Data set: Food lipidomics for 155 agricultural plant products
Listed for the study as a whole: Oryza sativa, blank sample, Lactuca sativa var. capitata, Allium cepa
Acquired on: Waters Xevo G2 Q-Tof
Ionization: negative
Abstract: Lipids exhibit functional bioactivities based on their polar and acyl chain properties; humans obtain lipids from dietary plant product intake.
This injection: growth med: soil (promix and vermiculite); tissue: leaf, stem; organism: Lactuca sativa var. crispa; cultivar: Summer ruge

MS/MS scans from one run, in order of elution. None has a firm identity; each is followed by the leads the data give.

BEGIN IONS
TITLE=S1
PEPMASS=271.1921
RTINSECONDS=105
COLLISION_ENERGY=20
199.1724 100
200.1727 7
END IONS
Ion formula C15H27O4-; adduct and structure open. This scan alone may not settle the call. Much of the strong signal is not assigned to this ion.

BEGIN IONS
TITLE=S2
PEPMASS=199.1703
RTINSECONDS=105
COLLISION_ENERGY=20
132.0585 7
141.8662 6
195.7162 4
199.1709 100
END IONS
Ion formula C12H23O2-; adduct and structure open. May be an in-source fragment.

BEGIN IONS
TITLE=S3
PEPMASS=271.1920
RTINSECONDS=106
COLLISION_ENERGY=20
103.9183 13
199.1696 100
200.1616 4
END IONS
C15H27O4-; most likely C15H28O4 as [M-H]-. No structure assigned.
Peaks: 199.1696 C12H23O2- loss of C3H4O2

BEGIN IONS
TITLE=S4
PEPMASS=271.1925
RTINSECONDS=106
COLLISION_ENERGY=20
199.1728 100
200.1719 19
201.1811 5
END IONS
Ion formula C15H27O4-; adduct and structure open. This scan alone may not settle the call. Much of the strong signal is not assigned to this ion.

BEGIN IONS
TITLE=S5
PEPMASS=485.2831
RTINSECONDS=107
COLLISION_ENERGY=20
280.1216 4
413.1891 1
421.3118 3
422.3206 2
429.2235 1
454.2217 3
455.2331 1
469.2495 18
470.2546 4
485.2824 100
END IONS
Tentatively CC(C)(C)c1cc2c(c(C(C)(C)C)c1)OP(=O)(O)Oc1c(cc(C(C)(C)C)cc1C(C)(C)C)C2 (C29H43O4P, [M-H]-). This scan alone may not settle the call.
Ranked candidates for C29H43O4P [M-H]-: 0.58 CC(C)(C)c1cc2c(c(C(C)(C)C)c1)OP(=O)(O)Oc1c(cc(C(C)(C)C)cc1C(C)(C)C)C2 | 0.42 none of these
Peaks: 485.2824 C29H42O4P- (precursor) | 469.2495 C28H38O4P- loss of CH4 | 455.2331 C27H36O4P- loss of C2H6

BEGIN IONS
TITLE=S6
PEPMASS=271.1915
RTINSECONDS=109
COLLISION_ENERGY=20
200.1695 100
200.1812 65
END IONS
Ion formula C15H27O4-; adduct and structure open. This scan alone may not settle the call. Much of the strong signal is not assigned to this ion.

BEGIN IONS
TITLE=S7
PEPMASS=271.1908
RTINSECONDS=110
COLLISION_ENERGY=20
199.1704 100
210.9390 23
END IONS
C15H27O4-; most likely C15H28O4 as [M-H]-. No structure assigned. This scan alone may not settle the call.
Peaks: 199.1704 C12H23O2- loss of C3H4O2

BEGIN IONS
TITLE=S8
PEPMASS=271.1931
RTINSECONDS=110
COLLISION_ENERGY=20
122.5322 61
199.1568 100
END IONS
Best ion formula, uncertain: C15H27O4-. This scan alone may not settle the call. Much of the strong signal is not assigned to this ion.

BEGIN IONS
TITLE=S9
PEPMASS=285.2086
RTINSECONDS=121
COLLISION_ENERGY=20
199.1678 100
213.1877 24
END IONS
Best ion formula, uncertain: C16H29O4-. Much of the strong signal is not assigned to this ion.

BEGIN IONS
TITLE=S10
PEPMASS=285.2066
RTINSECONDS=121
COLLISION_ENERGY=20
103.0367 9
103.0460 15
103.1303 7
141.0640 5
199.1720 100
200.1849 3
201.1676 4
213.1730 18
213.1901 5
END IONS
C16H29O4-; most likely C16H30O4 as [M-H]-. No structure assigned. Likely class: Fatty Acyls. This scan alone may not settle the call.
Ranked candidates for C16H30O4 [M-H]-: 0.15 4-dodecanoyloxybutanoic acid, CCCCCCCCCCCC(=O)OCCCC(=O)O | 0.85 none of these
Peaks: 199.1720 C12H23O2- loss of C4H6O2

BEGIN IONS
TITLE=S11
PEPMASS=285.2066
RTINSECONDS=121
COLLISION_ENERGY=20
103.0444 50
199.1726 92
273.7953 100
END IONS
C16H29O4-; most likely C16H30O4 as [M-H]-. No structure assigned. Much of the strong signal is not assigned to this ion.

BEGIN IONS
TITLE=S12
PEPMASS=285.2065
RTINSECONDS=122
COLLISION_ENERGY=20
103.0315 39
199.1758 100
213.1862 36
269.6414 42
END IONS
Ion formula C16H29O4-; adduct and structure open. This scan alone may not settle the call. Much of the strong signal is not assigned to this ion.

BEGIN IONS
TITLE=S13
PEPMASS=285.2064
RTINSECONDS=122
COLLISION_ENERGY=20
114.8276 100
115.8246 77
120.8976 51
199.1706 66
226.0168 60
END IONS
Best ion formula, uncertain: C16H29O4-. Much of the strong signal is not assigned to this ion.

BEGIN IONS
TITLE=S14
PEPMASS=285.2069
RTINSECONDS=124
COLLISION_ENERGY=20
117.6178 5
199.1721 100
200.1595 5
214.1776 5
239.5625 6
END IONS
Ion formula C16H29O4-; adduct and structure open. This scan alone may not settle the call.

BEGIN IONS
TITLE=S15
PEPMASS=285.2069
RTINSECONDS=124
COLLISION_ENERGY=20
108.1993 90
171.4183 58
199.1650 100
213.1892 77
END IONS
Best ion formula, uncertain: C16H29O4-. Much of the strong signal is not assigned to this ion.

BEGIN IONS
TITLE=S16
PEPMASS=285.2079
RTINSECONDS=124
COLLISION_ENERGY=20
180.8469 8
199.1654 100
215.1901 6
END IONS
C16H29O4-; most likely C16H30O4 as [M-H]-. No structure assigned. Much of the strong signal is not assigned to this ion.

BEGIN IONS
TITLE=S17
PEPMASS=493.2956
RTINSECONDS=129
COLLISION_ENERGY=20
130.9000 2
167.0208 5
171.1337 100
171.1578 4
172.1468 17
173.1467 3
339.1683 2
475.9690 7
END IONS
Tentatively CCCCCCCCCC(=O)OCC(COP(=O)(O)OC)OC(=O)CCCCCCCCC (C24H47O8P, [M-H]-). Much of the strong signal is not assigned to this ion.

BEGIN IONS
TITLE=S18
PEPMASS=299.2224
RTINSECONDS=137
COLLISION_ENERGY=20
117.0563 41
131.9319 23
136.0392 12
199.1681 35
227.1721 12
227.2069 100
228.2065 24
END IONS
Best ion formula, uncertain: C17H31O4-. Much of the strong signal is not assigned to this ion.

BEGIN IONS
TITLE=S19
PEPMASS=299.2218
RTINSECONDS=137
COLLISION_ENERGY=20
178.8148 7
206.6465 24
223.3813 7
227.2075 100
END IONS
Ion formula C17H31O4-; adduct and structure open. This scan alone may not settle the call. Much of the strong signal is not assigned to this ion.

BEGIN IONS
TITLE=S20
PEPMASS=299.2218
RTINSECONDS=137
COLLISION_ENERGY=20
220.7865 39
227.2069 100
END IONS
Ion formula C17H31O4-; adduct and structure open. This scan alone may not settle the call. Much of the strong signal is not assigned to this ion.

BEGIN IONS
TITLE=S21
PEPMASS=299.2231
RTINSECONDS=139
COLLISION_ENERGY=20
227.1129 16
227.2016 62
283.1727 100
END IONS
Best ion formula, uncertain: C17H31O4-. Much of the strong signal is not assigned to this ion.

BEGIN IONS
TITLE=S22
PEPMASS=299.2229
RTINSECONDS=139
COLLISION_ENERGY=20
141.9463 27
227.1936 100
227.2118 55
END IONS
Best ion formula, uncertain: C17H31O4-. Much of the strong signal is not assigned to this ion.

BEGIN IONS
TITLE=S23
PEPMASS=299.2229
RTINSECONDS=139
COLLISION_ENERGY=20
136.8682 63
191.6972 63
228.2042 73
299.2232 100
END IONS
Best ion formula, uncertain: C17H31O4-. This scan alone may not settle the call. Much of the strong signal is not assigned to this ion.

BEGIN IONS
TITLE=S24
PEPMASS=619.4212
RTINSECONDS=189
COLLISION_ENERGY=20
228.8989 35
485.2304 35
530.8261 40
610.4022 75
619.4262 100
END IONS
Best ion formula, uncertain: C36H59O8-. Much of the strong signal is not assigned to this ion.

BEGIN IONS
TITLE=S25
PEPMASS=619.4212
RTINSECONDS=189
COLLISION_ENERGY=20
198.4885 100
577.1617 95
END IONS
Best ion formula, uncertain: C36H59O8-. This scan alone may not settle the call. Much of the strong signal is not assigned to this ion.

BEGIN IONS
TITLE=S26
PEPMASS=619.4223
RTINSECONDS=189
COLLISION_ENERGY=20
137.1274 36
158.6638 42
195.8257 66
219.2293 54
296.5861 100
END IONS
Best ion formula, uncertain: C36H59O8-. This scan alone may not settle the call. Much of the strong signal is not assigned to this ion.

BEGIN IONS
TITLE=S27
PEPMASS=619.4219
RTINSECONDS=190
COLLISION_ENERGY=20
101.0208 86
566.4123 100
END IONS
Best ion formula, uncertain: C36H59O8-. This scan alone may not settle the call. Much of the strong signal is not assigned to this ion.

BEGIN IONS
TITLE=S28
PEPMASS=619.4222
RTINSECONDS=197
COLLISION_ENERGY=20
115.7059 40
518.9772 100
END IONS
Best ion formula, uncertain: C36H59O8-. This scan alone may not settle the call. Much of the strong signal is not assigned to this ion.

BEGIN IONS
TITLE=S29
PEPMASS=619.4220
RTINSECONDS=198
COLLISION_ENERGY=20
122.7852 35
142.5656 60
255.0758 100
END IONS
Best ion formula, uncertain: C36H59O8-. This scan alone may not settle the call. Much of the strong signal is not assigned to this ion.

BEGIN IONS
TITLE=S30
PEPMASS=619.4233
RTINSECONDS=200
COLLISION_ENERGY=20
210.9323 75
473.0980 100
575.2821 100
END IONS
Best ion formula, uncertain: C36H59O8-. This scan alone may not settle the call. Much of the strong signal is not assigned to this ion.

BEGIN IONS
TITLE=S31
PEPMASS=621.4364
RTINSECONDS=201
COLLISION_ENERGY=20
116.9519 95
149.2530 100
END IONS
Best ion formula, uncertain: C36H61O8-. This scan alone may not settle the call. Much of the strong signal is not assigned to this ion.

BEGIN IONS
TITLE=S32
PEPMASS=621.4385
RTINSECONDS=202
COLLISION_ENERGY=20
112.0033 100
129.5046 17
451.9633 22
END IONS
Best ion formula, uncertain: C36H61O8-. This scan alone may not settle the call. Much of the strong signal is not assigned to this ion.

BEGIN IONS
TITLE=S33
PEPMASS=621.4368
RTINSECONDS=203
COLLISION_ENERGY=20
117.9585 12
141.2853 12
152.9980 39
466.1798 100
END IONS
Best ion formula, uncertain: C36H61O8-. This scan alone may not settle the call. Much of the strong signal is not assigned to this ion.

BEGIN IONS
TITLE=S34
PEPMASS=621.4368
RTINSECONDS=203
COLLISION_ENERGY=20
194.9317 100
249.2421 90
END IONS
Best ion formula, uncertain: C36H61O8-. This scan alone may not settle the call. Much of the strong signal is not assigned to this ion.
